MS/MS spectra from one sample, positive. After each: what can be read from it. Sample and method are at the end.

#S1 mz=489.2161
strong (>30%): 377.091 [C15H23O7P2+] 433.153 [C19H31O7P2+ loss of C4H8] 489.211
medium (5-30%): 147.021 [C5H8O3P+] 321.028 [C11H15O7P2+]
weak (<5%): 129.012 147.118 165.032 175.017 223.050 241.060 244.997 254.980 279.113 335.176 347.077 451.162
Which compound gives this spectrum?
Tentative composition C23H39O7P2+. This ion alone may not settle the call. Retention 2.1 min.

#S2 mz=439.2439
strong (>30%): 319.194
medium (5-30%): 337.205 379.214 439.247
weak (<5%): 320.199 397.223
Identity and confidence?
No confident match or formula. Retention 1.9 min.

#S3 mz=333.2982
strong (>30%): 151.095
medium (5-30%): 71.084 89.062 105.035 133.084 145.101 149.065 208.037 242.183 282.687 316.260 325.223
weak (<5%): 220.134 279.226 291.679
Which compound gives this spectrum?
Ion formula C19H41O4+; adduct and structure open. A better scan would help confirm this. Retention 2.3 min.

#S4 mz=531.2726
strong (>30%): 119.086 [C9H11+] 531.274 [C33H39O6+ (precursor)]
medium (5-30%): 133.065 [C9H9O+] 397.201 [C24H29O5+] 411.181 [C24H27O6+] 472.288
weak (<5%): 91.055 104.107 115.054 117.071 135.082 177.087 199.114 217.122 235.149 [C18H19+] 237.167 243.102 247.132 253.155 261.112 263.129 [C15H19O4+] 277.109 279.123 307.118 [C16H19O6+] 471.286 529.593
Annotation?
Tentative composition C33H39O6+. This ion alone may not settle the call. Retention 2.1 min.

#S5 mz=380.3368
strong (>30%): 195.123 [C8H19O5+] 363.311 [C20H43O5+ loss of NH3] 380.337 [C20H46NO5+ (precursor)]
medium (5-30%): 89.061 133.086 177.112 320.198
weak (<5%): 107.071 151.096 338.209
Best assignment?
Likely 3,6,9,12-Tetraoxatetracosan-1-ol, CCCCCCCCCCCCOCCOCCOCCOCCO or a close isomer (C20H42O5, [M+NH4]+). Class: Organooxygen compounds. Retention 1.8 min.
Possible structures for C20H42O5 [M+NH4]+ (probability): 79% 3,6,9,12-Tetraoxatetracosan-1-ol, CCCCCCCCCCCCOCCOCCOCCOCCO; 4% 2-[2-[2-[2-(3-methylundecoxy)ethoxy]ethoxy]ethoxy]ethanol, CCCCCCCCC(C)CCOCCOCCOCCOCCO; 17% none of these

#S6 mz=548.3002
strong (>30%): 119.087 [C9H11+] 263.128 [C15H19O4+] 397.201 [C24H29O5+] 531.272 [C33H39O6+ loss of NH3]
medium (5-30%): 133.066 [C9H9O+] 235.148 [C18H19+] 307.118 [C16H19O6+] 411.180 [C24H27O6+] 548.299 [C33H42NO6+ (precursor)]
weak (<5%): 91.056 111.045 117.071 129.056 135.081 157.102 184.073 199.112 217.123 237.164 243.102 [C15H15O3+] 253.159 261.113 277.107 279.123 529.571
Identity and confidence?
Likely formula C33H38O6 ([M+NH4]+, ion C33H42NO6+). Retention 2.1 min.

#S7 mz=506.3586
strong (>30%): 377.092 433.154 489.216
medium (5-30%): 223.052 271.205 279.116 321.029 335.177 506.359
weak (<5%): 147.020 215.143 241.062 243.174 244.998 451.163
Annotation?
Tentative composition C26H53NO6P+. Some main peaks are unassigned, so the spectrum may be mixed. Retention 2.1 min.

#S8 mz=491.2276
strong (>30%): 229.001 [C5H11O6P2+] 435.169 [C19H33O7P2+ loss of C4H8]
medium (5-30%): 165.031 [C5H10O4P+] 183.042 379.113 417.160 [C19H31O6P2+ loss of C4H10O] 491.229 [C23H41O7P2+ (precursor)]
weak (<5%): 117.011 135.022 147.020 [C5H8O3P+] 151.108 159.018 215.083 228.272 369.210
Annotation?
Tentative composition C23H41O7P2+. Class: Benzene and substituted derivatives. Retention 2.0 min.

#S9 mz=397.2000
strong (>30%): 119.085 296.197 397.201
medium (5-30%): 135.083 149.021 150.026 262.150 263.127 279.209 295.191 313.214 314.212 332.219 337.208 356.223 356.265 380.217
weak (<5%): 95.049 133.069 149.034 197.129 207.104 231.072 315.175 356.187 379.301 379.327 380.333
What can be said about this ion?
Ion formula C24H29O5+; adduct and structure open. A better scan would help confirm this. Retention 2.2 min.

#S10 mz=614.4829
strong (>30%): 415.254 [C18H39O10+] 614.481 [C31H68NO10+ (precursor)]
medium (5-30%): 133.086 [C6H13O3+] 177.112 [C8H17O4+] 597.455 [C31H65O10+ loss of NH3]
weak (<5%): 89.061 221.138 [C10H21O5+] 265.163 283.176 309.191 327.202 371.227 [C16H35O9+] 397.243 612.513
Annotation?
Likely formula C31H64O10 ([M+NH4]+, ion C31H68NO10+). Retention 2.0 min.
Possible structures for C31H64O10 [M+NH4]+ (probability): 5% CCCCCCCCCCCCCOCCOCCOCCOCCOCCOCCOCCOCCOCCO; 5% CCCCCCCC(CCCCC)OCCOCCOCCOCCOCCOCCOCCOCCOCCO; 3% CCCCCCCCCCCC(C)OCCOCCOCCOCCOCCOCCOCCOCCOCCO (in silico); 87% none of these

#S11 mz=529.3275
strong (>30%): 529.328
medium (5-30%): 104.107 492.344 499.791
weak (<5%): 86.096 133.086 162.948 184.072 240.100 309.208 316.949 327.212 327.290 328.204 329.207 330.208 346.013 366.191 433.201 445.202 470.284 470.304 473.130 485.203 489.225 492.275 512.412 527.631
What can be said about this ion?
Low-mass fragments fit 104.107 C5H14NO+, 86.096 C5H12N+. Retention 2.0 min.

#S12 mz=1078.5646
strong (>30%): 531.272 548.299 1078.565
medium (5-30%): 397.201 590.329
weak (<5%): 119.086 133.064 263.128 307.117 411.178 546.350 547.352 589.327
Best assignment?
Tentative composition C66H80NO12+. This ion alone may not settle the call. Some main peaks are unassigned, so the spectrum may be mixed. Retention 2.2 min.

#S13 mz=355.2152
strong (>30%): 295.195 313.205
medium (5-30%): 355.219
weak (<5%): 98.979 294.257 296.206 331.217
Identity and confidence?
Tentative formulas, best first: C17H31N4O2S+, score 0.30. Neutral losses: C2H2O to 313.205, C2H4O2 to 295.195. Retention 2.2 min.

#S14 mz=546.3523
strong (>30%): 487.279 [C23H45NaO7P+ loss of C3H9N] 546.352 [C26H54NNaO7P+ (precursor)]
medium (5-30%): 146.981 [C2H5NaO4P+] 341.305 [C21H41O3+]
weak (<5%): 86.097 104.108 285.278 363.286 544.608
What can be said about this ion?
Probably LPC 18:0, C26H54NO7P, as [M+Na]+. Retention 2.3 min.

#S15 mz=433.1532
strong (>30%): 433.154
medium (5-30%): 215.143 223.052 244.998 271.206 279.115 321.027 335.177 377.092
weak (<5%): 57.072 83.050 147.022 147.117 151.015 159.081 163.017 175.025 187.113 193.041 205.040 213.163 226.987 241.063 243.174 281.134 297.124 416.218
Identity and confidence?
Neutral losses: C4H8 to 377.092, H3PO4 to 335.177. Low-mass fragments fit 147.117 C11H15+. Retention 2.1 min.

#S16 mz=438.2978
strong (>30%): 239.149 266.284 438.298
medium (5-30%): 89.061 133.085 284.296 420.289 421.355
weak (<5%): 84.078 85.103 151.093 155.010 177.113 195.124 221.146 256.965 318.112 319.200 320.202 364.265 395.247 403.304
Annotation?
Tentative composition C21H45NO6P+. Retention 2.0 min.

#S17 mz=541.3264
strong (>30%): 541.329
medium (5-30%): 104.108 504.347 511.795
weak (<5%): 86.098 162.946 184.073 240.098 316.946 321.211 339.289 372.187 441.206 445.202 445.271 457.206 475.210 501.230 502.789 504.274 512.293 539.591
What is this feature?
Low-mass fragments fit 104.108 C5H14NO+, 86.098 C5H12N+. Retention 1.8 min.

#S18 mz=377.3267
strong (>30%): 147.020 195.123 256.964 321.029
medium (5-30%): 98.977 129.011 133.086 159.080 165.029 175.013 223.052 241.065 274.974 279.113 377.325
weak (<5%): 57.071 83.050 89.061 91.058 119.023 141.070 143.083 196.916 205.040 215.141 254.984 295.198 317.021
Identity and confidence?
Tentative composition C21H45O5+. Retention 2.2 min.

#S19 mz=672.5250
strong (>30%): 672.522 [C34H74NO11+ (precursor)]
medium (5-30%): 133.085 [C6H13O3+] 459.279 [C20H43O11+] 552.437 [C33H60O6+•]
weak (<5%): 89.061 177.111 184.073 [C9H12O4+•] 221.139 [C10H21O5+] 265.167 295.194 [C20H25NO+•] 296.199 313.203 [C17H29O5+] 314.208 355.216 415.252 [C18H39O10+] 449.148 489.353 543.848 544.346 551.432 570.451 612.450 612.481 613.344 616.181 637.300 655.318 655.498 [C34H71O11+ loss of NH3]
Which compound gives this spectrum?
Likely formula C34H70O11 ([M+NH4]+, ion C34H74NO11+). Class: Organooxygen compounds. Retention 2.2 min.
Possible structures for C34H70O11 [M+NH4]+ (probability): 35% CCCCCCCCCCCCCCOCCOCCOCCOCCOCCOCCOCCOCCOCCOCCO; 5% CCCCCCCCCCCCC(C)OCCOCCOCCOCCOCCOCCOCCOCCOCCOCCO (in silico); 60% none of these

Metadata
Species: Rattus norvegicus
Study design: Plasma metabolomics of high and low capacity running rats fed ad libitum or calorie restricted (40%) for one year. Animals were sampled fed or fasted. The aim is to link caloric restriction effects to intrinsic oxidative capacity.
Sample metadata: material: plasma; feeding state: Fed; genotype: low capacity runner; method: reversed phase LC-QTOF; time: 52 weeks of diet; treatment: caloric restriction 40%
Title: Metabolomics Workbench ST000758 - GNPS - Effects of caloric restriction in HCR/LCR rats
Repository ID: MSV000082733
